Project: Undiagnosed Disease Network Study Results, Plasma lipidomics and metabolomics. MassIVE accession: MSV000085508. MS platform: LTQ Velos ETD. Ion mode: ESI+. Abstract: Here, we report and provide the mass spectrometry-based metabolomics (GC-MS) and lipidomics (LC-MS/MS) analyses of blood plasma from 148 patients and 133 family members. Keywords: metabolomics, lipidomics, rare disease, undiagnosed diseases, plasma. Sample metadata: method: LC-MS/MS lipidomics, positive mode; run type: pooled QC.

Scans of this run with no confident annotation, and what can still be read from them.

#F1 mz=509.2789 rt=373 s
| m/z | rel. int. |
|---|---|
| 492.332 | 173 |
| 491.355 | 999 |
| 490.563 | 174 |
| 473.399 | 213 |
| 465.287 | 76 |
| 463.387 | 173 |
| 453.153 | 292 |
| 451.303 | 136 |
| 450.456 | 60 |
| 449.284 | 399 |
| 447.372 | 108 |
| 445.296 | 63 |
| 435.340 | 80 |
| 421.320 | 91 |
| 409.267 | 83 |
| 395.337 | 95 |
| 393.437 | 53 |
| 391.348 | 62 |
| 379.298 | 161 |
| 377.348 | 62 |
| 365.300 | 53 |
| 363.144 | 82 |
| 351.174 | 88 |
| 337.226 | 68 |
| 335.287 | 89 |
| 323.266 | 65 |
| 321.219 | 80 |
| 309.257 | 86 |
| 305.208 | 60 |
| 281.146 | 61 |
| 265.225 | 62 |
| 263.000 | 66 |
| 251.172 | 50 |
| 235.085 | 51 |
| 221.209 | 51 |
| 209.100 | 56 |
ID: Tentative composition C29H43NaO4P+. This ion alone may not settle the call.

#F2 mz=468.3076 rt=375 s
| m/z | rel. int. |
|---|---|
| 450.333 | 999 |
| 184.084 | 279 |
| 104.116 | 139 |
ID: The ion is C22H47NO7P+. This scan alone may not settle the call. Some main peaks are unassigned, so the spectrum may be mixed.

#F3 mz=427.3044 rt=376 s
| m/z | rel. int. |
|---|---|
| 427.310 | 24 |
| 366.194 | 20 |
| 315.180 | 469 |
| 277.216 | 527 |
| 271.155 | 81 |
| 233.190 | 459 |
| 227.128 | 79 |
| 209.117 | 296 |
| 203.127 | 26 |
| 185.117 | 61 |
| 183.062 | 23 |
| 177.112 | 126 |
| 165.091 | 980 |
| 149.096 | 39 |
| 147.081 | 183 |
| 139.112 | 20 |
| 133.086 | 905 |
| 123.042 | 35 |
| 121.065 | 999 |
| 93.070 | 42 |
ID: [M+H]+ of C24H42O6; best candidate, uncertain: CC(C)(C)CC(C)(C)c1ccc(OCCOCCOCCOCCOCCO)cc1. Confidence 0.69.
Ranked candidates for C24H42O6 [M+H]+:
CC(C)(C)CC(C)(C)c1ccc(OCCOCCOCCOCCOCCO)cc1 0.69
CCCCCC(C)(C)c1ccc(OCCOCCOCCOCCOCCO)cc1 0.04
other 0.27
Peaks:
427.310: precursor
315.180: C16H27O6+
277.216: C18H29O2+
271.155: C14H23O5+
233.190: C16H25O+
227.128: C12H19O4+
209.117: C12H17O3+
185.117: C10H17O3+
165.091: C10H13O2+
147.081: C10H11O+
121.065: C8H9O+
93.070: C7H9+

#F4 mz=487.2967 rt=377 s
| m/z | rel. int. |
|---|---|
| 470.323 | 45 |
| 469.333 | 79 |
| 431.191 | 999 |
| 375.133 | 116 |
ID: The ion is C29H44O4P+. This scan alone may not settle the call. Some main peaks are unassigned, so the spectrum may be mixed.

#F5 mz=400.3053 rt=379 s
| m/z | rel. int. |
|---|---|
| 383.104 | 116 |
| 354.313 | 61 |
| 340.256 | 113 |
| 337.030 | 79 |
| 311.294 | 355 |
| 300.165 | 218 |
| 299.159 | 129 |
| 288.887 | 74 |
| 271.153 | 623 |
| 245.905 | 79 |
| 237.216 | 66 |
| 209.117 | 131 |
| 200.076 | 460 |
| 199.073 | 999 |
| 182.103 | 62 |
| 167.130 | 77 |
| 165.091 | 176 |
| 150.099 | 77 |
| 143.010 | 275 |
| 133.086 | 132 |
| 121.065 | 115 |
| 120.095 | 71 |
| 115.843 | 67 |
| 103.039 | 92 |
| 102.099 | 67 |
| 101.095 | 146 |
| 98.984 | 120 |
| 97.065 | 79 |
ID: The ion is C22H42NO5+.

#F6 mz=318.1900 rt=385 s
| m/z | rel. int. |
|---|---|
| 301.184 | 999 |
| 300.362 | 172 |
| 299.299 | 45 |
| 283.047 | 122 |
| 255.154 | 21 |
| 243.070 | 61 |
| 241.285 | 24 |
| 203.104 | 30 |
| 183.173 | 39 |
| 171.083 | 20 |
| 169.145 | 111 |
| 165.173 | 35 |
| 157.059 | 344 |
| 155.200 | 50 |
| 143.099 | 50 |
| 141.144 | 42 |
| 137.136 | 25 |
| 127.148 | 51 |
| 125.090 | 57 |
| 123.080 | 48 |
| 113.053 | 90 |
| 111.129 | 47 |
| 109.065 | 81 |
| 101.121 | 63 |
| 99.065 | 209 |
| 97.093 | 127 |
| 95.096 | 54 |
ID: The ion is C15H28NO6+. This scan alone may not settle the call. Some main peaks are unassigned, so the spectrum may be mixed.

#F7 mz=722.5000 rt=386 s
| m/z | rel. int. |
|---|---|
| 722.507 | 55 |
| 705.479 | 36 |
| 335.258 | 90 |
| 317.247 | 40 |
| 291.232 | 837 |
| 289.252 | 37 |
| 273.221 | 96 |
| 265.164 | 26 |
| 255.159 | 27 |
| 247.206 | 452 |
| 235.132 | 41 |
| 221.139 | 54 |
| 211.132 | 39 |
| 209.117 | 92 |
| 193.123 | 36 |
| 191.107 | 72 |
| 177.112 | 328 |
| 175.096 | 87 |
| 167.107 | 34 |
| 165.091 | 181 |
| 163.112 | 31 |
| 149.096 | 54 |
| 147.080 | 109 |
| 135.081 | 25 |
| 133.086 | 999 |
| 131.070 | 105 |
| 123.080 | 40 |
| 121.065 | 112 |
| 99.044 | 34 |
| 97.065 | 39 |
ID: [M+NH4]+ of C37H68O12; a weak lead is CCCCCCCCCc1ccc(OCCOCCOCCOCCOCCOCCOCCOCCOCCOCCOCCO)cc1 or something close to it. Likely class: Phenol ethers. Confidence 0.53.
Ranked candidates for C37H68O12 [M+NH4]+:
CCCCCCCCCc1ccc(OCCOCCOCCOCCOCCOCCOCCOCCOCCOCCOCCO)cc1 0.39
CCCCCCC(C)(C)c1ccc(OCCOCCOCCOCCOCCOCCOCCOCCOCCOCCOCCO)cc1 0.05
CCC(C)CCC(CC)c1ccc(OCCOCCOCCOCCOCCOCCOCCOCCOCCOCCOCCO)cc1 0.05
CCCCCC(C)(CC)c1ccc(OCCOCCOCCOCCOCCOCCOCCOCCOCCOCCOCCO)cc1 0.04
other 0.47
Peaks:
722.507: precursor
335.258: C21H35O3+
291.232: C19H31O2+
273.221: C19H29O+
247.206: C17H27O+
235.132: C14H19O3+
221.139: C10H21O5+
209.117: C12H17O3+
191.107: C12H15O2+
177.112: C8H17O4+
175.096: C8H15O4+
165.091: C10H13O2+
149.096: C10H13O+
147.080: C10H11O+
133.086: C6H13O3+
131.070: C6H11O3+
123.080: C8H11O+
121.065: C8H9O+

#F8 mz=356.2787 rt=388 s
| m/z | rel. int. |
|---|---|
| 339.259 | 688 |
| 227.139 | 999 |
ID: The ion is C20H38NO4+. This scan alone may not settle the call. Some main peaks are unassigned, so the spectrum may be mixed.

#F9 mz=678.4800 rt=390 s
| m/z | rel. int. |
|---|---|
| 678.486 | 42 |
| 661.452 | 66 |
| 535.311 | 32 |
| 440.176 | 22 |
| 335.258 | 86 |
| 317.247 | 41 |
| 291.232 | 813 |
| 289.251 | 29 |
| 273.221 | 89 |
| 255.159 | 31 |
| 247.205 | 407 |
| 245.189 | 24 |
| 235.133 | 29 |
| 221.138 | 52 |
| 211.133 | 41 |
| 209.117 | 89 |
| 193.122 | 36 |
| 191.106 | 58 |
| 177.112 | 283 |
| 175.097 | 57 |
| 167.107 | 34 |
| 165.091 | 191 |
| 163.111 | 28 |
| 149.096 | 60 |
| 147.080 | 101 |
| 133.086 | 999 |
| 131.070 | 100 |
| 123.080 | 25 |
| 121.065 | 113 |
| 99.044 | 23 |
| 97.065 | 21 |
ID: [M+NH4]+ of C35H64O11; a weak lead is CCCCCCCCCc1ccc(OCCOCCOCCOCCOCCOCCOCCOCCOCCOCCO)cc1 or something close to it. Likely class: Phenol ethers. Confidence 0.53.
Ranked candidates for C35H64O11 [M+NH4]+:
CCCCCCCCCc1ccc(OCCOCCOCCOCCOCCOCCOCCOCCOCCOCCO)cc1 0.34
CC(C)CC(C)CC(C)c1ccc(OCCOCCOCCOCCOCCOCCOCCOCCOCCOCCO)cc1 0.06
CCC(C)CCC(CC)c1ccc(OCCOCCOCCOCCOCCOCCOCCOCCOCCOCCO)cc1 0.06
CCCCCCC(C)(C)c1ccc(OCCOCCOCCOCCOCCOCCOCCOCCOCCOCCO)cc1 0.04
CC(C)CCCCCCc1ccc(OCCOCCOCCOCCOCCOCCOCCOCCOCCOCCO)cc1 0.03
other 0.47
Peaks:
678.486: precursor
661.452: C35H65O11+
335.258: C21H35O3+
317.247: C21H33O2+
291.232: C19H31O2+
273.221: C19H29O+
247.205: C17H27O+
221.138: C10H21O5+
211.133: C12H19O3+
209.117: C12H17O3+
191.106: C12H15O2+
177.112: C8H17O4+
175.097: C8H15O4+
165.091: C10H13O2+
149.096: C10H13O+
147.080: C10H11O+
133.086: C6H13O3+
131.070: C6H11O3+
121.065: C8H9O+

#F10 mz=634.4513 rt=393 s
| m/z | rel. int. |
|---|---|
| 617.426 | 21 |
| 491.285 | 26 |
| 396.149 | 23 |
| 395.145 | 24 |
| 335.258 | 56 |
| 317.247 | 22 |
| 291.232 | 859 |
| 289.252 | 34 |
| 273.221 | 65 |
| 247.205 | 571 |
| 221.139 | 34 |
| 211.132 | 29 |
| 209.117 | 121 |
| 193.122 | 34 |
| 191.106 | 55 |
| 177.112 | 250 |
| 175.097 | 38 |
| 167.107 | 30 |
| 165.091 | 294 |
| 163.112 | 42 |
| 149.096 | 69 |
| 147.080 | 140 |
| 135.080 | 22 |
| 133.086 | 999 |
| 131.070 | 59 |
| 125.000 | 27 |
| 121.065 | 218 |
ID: [M+NH4]+ of C33H60O10; best candidate, uncertain: Nonoxynol-9, CCCCCCCCCc1ccc(OCCOCCOCCOCCOCCOCCOCCOCCOCCO)cc1. Confidence 0.52.
Ranked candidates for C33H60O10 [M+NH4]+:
Nonoxynol-9, CCCCCCCCCc1ccc(OCCOCCOCCOCCOCCOCCOCCOCCOCCO)cc1 0.52
CCC(C)CCC(CC)c1ccc(OCCOCCOCCOCCOCCOCCOCCOCCOCCO)cc1 0.07
CCC(C)CC(C)(CC)c1ccc(OCCOCCOCCOCCOCCOCCOCCOCCOCCO)cc1 0.06
CCCCCCC(C)(C)c1ccc(OCCOCCOCCOCCOCCOCCOCCOCCOCCO)cc1 0.05
other 0.30
Peaks:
335.258: C21H35O3+
291.232: C19H31O2+
273.221: C19H29O+
247.205: C17H27O+
209.117: C12H17O3+
191.106: C12H15O2+
177.112: C8H17O4+
165.091: C10H13O2+
163.112: C11H15O+
149.096: C10H13O+
147.080: C10H11O+
133.086: C6H13O3+
131.070: C6H11O3+
121.065: C8H9O+

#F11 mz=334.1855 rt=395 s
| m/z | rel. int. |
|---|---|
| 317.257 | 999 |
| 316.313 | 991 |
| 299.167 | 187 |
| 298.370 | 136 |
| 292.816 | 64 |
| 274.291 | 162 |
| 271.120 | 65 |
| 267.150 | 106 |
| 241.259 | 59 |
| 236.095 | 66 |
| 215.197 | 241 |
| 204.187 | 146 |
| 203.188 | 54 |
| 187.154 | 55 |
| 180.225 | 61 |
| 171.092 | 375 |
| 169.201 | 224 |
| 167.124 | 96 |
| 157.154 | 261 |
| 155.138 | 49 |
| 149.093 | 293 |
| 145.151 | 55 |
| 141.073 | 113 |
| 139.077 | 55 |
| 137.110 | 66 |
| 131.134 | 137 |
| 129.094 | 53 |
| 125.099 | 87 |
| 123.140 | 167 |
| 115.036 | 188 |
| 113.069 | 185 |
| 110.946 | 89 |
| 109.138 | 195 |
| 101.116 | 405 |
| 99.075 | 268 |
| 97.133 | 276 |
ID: The ion is C15H28NO7+. This scan alone may not settle the call. Some main peaks are unassigned, so the spectrum may be mixed.

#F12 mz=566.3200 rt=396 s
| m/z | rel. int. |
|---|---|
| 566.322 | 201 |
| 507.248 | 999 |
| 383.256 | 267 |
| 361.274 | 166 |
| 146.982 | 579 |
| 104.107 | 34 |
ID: Probably LPC 20:4, C28H50NO7P, as [M+Na]+. Confidence 0.85.
Peaks:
566.322: precursor
507.248: C25H41NaO7P+
361.274: C23H37O3+
146.982: C2H5NaO4P+

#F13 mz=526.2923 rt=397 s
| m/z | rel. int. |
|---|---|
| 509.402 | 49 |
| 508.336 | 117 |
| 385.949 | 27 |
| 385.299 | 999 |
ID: The ion is C27H45NO7P+. This scan alone may not settle the call.

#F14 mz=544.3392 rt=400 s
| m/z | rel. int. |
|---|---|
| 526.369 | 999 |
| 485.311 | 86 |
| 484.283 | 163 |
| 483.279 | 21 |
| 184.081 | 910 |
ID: The ion is C28H51NO7P+. This scan alone may not settle the call.

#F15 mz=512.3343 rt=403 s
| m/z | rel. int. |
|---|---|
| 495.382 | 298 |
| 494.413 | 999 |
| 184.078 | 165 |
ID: Tentative composition C24H51NO8P+. Some main peaks are unassigned, so the spectrum may be mixed.
